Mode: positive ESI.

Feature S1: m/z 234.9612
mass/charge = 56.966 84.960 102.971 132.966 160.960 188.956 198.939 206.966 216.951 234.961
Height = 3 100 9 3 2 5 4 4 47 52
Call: Reads as inorganic or metal-containing ion. It comes off at 42 s.

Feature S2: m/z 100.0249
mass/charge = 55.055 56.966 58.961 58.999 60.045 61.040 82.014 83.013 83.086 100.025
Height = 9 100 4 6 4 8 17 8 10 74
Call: Losses from the precursor: H2O to 82.014. No formula scored well. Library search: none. It comes off at 43 s.

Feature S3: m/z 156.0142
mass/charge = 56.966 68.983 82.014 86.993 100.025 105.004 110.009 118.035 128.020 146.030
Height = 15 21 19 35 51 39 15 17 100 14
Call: Reads as magnesium adduct ion (MgC4H6NO4+). It comes off at 42 s.

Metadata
Source: Mus musculus
MS platform: Q Exactive
Preparation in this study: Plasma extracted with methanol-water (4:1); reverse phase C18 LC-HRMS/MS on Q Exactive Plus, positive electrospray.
Sample: strain: C57Bl/6j; extract: methanol-water (4:1); method: C18 positive, Q Exactive Plus; health: healthy; material: blood plasma; treatment: control diet
Dataset: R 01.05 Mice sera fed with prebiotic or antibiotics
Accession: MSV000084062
